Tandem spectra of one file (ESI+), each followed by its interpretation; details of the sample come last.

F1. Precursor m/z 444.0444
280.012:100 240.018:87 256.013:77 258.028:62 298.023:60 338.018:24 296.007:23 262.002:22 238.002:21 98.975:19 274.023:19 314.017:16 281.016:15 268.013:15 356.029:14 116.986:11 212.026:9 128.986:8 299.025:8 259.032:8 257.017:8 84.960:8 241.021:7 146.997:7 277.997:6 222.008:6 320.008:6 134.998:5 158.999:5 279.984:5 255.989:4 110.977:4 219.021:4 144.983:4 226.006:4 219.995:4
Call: Reads as metal adduct ion. Eluted at 0.8 min.

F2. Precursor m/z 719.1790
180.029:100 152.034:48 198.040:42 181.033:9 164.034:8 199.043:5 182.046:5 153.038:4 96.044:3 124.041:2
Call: Main product ions: 198.040 C8H8NO5+, 180.029 C8H6NO4+, 164.034 C8H6NO3+, 152.034 C7H6NO3+. Best ion formula, uncertain: C28H35N2O20+. Eluted at 0.8 min.
Ranked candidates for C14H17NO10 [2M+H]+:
TRIBOA-glucoside, O=C1C(OC2OC(CO)C(O)C(O)C2O)Oc2cc(O)ccc2N1O: 0.30
other: 0.70

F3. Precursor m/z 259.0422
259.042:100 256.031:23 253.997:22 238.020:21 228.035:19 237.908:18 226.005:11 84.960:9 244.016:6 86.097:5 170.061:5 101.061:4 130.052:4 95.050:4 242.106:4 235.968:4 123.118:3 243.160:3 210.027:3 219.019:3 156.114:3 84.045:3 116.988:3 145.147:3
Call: Likely iron adduct ion: FeC13H15O2+. Eluted at 0.8 min.

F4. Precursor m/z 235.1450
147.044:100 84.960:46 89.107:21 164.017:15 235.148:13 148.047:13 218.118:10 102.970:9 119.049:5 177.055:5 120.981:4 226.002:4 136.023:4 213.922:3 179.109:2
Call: Precursor loses NH3 to 218.118. Main product ions: 147.044 C9H7O2+, 89.107 C4H13N2+. [M+H]+ of C13H18N2O2, probably Coumaroyl putrescin, NCCCCNC(=O)C=Cc1ccc(O)cc1. Likely class: Cinnamic acids and derivatives. Eluted at 0.8 min.
Ranked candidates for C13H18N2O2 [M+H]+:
Coumaroyl putrescin, NCCCCNC(=O)C=Cc1ccc(O)cc1: 0.74
other: 0.26

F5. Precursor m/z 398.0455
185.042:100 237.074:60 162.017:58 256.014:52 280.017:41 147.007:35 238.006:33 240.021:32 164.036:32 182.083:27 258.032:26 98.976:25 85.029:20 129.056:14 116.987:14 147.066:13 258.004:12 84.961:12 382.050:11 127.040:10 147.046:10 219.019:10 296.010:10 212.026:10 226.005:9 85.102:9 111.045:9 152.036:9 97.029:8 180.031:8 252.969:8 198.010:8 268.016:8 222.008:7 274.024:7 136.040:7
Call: By mass alone: 127.040 C6H7O3+, 111.045 C6H7O2+, 97.029 C5H5O2+, 85.102 C6H13+, 85.029 C4H5O2+. Formula: undetermined. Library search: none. Eluted at 0.8 min.

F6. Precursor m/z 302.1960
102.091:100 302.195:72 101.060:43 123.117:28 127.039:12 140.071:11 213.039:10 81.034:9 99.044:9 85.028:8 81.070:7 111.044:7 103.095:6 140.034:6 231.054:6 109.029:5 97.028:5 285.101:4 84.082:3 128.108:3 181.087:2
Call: Assigned ions: 127.039 C6H7O3+, 123.117 C9H15+, 102.091 C5H12NO+, 101.060 C5H9O2+. [M+H]+ of C15H27NO5; best candidate, uncertain: CC1(C)CC(OC(=O)CCC(=O)O)CC(C)(C)N1CCO. Eluted at 0.8 min.
Ranked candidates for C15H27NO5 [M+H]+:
CC1(C)CC(OC(=O)CCC(=O)O)CC(C)(C)N1CCO: 0.57
CC1(C)CC(O)CC(C)(C)N1CCOC(=O)CCC(=O)O: 0.05
CCON1C(C)(C)CC(OC(=O)CCC(=O)O)CC1(C)C: 0.04
CC(O)N1C(C)(C)CC(OC(=O)CCC(=O)O)CC1(C)C: 0.03
other: 0.31

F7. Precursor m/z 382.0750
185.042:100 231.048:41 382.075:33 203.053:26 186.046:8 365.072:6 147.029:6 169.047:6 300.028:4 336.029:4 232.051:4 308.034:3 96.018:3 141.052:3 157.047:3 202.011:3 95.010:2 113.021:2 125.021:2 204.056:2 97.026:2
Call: Ion C14H17NNaO10+, likely [M+Na]+ of C14H17NO10; structure open. This ion alone may not settle the call. Eluted at 0.8 min.

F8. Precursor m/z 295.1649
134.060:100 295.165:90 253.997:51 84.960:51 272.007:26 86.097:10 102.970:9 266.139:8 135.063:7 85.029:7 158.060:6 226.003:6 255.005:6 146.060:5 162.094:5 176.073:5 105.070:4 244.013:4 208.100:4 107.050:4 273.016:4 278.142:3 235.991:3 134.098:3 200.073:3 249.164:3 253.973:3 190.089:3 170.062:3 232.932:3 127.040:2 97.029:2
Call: Best ion formula, uncertain: C15H23N2O4+. A better scan would help confirm this. Eluted at 0.9 min.

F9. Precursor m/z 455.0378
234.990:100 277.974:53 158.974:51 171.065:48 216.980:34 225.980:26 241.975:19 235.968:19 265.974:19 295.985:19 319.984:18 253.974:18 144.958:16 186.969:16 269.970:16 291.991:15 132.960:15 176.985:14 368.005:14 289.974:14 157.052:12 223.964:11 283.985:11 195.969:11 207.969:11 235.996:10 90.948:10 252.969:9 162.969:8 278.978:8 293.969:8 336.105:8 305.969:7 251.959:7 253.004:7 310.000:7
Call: Reads as inorganic or metal-containing ion. Eluted at 0.9 min.

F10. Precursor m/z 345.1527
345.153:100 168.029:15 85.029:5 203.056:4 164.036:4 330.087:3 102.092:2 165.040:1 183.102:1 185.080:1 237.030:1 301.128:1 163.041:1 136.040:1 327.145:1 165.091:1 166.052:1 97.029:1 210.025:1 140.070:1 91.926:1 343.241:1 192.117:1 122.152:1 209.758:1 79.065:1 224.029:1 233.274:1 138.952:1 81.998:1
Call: By mass alone: 102.092 C5H12NO+, 97.029 C5H5O2+, 85.029 C4H5O2+. Formula: undetermined. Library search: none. Eluted at 0.9 min.

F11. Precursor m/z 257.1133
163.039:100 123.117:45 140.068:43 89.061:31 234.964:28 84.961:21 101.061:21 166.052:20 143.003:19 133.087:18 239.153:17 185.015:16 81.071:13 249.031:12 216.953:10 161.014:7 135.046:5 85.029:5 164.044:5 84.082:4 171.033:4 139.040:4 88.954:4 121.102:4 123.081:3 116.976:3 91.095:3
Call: Best ion formula, uncertain: C11H17N2O5+. A better scan would help confirm this. Eluted at 1.0 min.

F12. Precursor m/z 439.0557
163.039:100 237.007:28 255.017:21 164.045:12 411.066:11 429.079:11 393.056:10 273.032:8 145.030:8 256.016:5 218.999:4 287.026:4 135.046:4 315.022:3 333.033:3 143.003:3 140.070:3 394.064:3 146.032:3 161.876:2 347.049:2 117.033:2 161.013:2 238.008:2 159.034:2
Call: Likely calcium adduct ion: CaC17H19O11+. Eluted at 1.0 min.

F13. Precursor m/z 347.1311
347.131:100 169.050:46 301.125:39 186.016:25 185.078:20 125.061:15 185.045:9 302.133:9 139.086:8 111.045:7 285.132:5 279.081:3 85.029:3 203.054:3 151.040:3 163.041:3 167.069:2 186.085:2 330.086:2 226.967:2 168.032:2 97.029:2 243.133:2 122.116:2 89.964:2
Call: Precursor loses CH2O2 to 301.125, C6H10O5 to 185.078. Assigned ions: 301.125 C12H22NaO7+, 185.078 C7H14NaO4+, 185.045 C8H9O5+, 169.050 C8H9O4+. Ion C13H24NaO9+, likely [M+Na]+ of C13H24O9; structure open. Eluted at 1.0 min.

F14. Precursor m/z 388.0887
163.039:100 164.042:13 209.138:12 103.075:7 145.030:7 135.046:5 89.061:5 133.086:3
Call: Ion C15H18NO11+, likely [M+NH4]+ of C15H14O11; structure open. Eluted at 1.0 min.
Ranked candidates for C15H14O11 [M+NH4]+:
2-O-Caffeoylhydroxycitric acid, O=C(O)CC(O)(C(=O)O)C(OC(=O)C=Cc1ccc(O)c(O)c1)C(=O)O: 0.25
other: 0.75

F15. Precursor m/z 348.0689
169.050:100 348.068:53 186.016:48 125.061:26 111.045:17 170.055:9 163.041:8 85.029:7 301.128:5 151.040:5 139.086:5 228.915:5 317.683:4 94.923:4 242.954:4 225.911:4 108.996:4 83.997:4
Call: Precursor loses C6H10O5 to 186.016. Ion C14H15NNaO8+, likely [M+Na]+ of C14H15NO8; structure open. This ion alone may not settle the call. Eluted at 1.1 min.

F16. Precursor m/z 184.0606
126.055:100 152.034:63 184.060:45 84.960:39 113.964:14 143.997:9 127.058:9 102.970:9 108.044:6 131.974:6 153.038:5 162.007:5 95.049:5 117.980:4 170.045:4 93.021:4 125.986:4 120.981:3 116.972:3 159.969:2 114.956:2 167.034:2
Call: Precursor loses CH4O to 152.034. Main product ions: 152.034 C7H6NO3+, 126.055 C6H8NO2+. Ion C8H10NO4+, likely [M+H]+ of C8H9NO4; structure open. Eluted at 1.1 min.

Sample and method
Species: Zea mays with Bacillus subtilis
Acquired on: Q-Exactive
Preparation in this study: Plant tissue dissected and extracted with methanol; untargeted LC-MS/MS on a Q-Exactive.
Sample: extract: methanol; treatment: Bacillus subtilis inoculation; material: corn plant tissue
Dataset: Corn-Bacillus Interaction V
